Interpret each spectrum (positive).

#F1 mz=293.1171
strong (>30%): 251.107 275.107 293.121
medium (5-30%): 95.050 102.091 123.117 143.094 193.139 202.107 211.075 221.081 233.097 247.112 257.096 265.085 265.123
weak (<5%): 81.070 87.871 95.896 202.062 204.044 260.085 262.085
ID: Neutral losses: H2O to 275.107, CO to 265.123, 2 H2O to 257.096, C2H2O to 251.107. Ranked ion formulas (unconfirmed): C19H17O3+ 0.97. Under C19H17O3+: fragments: 275.107 C19H15O2+, 265.123 C18H17O2+, 257.096 C19H13O+, 251.107 C17H15O2+, 247.112 C18H15O+, 233.097 C17H13O+, 211.075 C14H11O2+, 95.050 C6H7O+. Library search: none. RT 126 s.

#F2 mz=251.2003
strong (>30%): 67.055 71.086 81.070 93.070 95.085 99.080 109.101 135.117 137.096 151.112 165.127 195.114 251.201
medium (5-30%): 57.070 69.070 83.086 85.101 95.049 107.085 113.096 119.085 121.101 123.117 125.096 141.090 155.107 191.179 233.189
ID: Composition C16H27O2+; not identified further. Estimated probability 1.00. RT 307 s.
Peaks:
57.070 C4H9+ (loss of C12H18O2)
67.055 C5H7+ (loss of C11H20O2)
69.070 C5H9+ (loss of C11H18O2)
71.086 C5H11+ (loss of C11H16O2)
81.070 C6H9+ (loss of C10H18O2)
83.086 C6H11+ (loss of C10H16O2)
85.101 C6H13+ (loss of C10H14O2)
93.070 C7H9+ (loss of C9H18O2)
95.049 C6H7O+ (loss of C10H20O)
95.085 C7H11+ (loss of C9H16O2)
99.080 C6H11O+ (loss of C10H16O)
107.085 C8H11+ (loss of C8H16O2)
109.101 C8H13+ (loss of C8H14O2)
113.096 C7H13O+ (loss of C9H14O)
119.085 C9H11+ (loss of C7H16O2)
121.101 C9H13+ (loss of C7H14O2)
123.117 C9H15+ (loss of C7H12O2)
125.096 C8H13O+ (loss of C8H14O)
135.117 C10H15+ (loss of C6H12O2)
137.096 C9H13O+ (loss of C7H14O)
141.090 C8H13O2+ (loss of C8H14)
151.112 C10H15O+ (loss of C6H12O)
155.107 C9H15O2+ (loss of C7H12)
165.127 C11H17O+ (loss of C5H10O)
191.179 C14H23+ (loss of C2H4O2)
233.189 C16H25O+ (loss of H2O)
251.201 C16H27O2+ (precursor)

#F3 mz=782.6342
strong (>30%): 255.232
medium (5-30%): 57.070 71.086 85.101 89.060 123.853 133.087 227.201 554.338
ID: Low-mass fragments fit 89.060 C4H9O2+, 85.101 C6H13+, 71.086 C5H11+, 57.070 C4H9+. No confident formula. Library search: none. RT 467 s.

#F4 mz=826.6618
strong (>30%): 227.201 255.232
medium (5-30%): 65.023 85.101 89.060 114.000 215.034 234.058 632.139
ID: Low-mass fragments fit 89.060 C4H9O2+, 85.101 C6H13+. No confident formula. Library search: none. RT 466 s.

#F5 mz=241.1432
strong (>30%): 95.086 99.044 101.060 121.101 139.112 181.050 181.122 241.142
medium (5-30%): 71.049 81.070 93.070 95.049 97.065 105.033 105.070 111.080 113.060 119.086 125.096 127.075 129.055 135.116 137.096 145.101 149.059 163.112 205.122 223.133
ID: Tentative composition C13H21O4+. Estimated probability 0.78. RT 184 s.
Peaks:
71.049 C4H7O+ (loss of C9H14O3)
81.070 C6H9+ (loss of C7H12O4)
93.070 C7H9+ (loss of C6H12O4)
95.049 C6H7O+ (loss of C7H14O3)
95.086 C7H11+ (loss of C6H10O4)
97.065 C6H9O+ (loss of C7H12O3)
99.044 C5H7O2+ (loss of C8H14O2)
101.060 C5H9O2+ (loss of C8H12O2)
105.033 C7H5O+ (loss of C6H16O3)
105.070 C8H9+ (loss of C5H12O4)
111.080 C7H11O+ (loss of C6H10O3)
113.060 C6H9O2+ (loss of C7H12O2)
119.086 C9H11+ (loss of C4H10O4)
121.101 C9H13+ (loss of C4H8O4)
125.096 C8H13O+ (loss of C5H8O3)
127.075 C7H11O2+ (loss of C6H10O2)
129.055 C6H9O3+ (loss of C7H12O)
135.116 C10H15+ (loss of C3H6O4)
137.096 C9H13O+ (loss of C4H8O3)
139.112 C9H15O+ (loss of C4H6O3)
145.101 C11H13+ (loss of C2H8O4)
163.112 C11H15O+ (loss of C2H6O3)
181.122 C11H17O2+ (loss of C2H4O2)
205.122 C13H17O2+ (loss of 2 H2O)
223.133 C13H19O3+ (loss of H2O)
241.142 C13H21O4+ (precursor)

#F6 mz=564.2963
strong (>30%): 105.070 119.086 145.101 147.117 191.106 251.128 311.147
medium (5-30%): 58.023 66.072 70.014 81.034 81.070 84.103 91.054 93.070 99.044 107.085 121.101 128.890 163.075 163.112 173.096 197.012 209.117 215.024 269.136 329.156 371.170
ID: Low-mass fragments fit 163.112 C11H15O+, 147.117 C11H15+, 145.101 C11H13+, 119.086 C9H11+, 107.085 C8H11+, 105.070 C8H9+, 99.044 C5H7O2+, 93.070 C7H9+, 91.054 C7H7+, 81.070 C6H9+, 81.034 C5H5O+. Often a marker: 91.054 (benzyl or tropylium); isomers are possible. Ranked ion formulas (unconfirmed): C28H47NNaO7S+ 0.33. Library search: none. RT 291 s.

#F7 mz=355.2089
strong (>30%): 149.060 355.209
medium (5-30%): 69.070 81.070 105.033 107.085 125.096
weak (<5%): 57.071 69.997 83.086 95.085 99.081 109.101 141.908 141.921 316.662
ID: Low-mass fragments fit 125.096 C8H13O+, 109.101 C8H13+, 107.085 C8H11+, 99.081 C6H11O+, 95.085 C7H11+, 83.086 C6H11+, 81.070 C6H9+, 69.070 C5H9+. Ranked ion formulas (unconfirmed): C17H32NaO6+ 0.27. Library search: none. RT 277 s.

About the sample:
Organism or sample type: Homo sapiens
Acquired on: Q Exactive
Material: nasal cavity swab
Method: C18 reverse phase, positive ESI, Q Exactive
Extract: ethanol-water (1:1)
Time: day 11
Clinical group: Staphylococcus aureus device infection
Treatment: bacteriophage therapy with antibiotics
Study: Bacteriophage
Tags: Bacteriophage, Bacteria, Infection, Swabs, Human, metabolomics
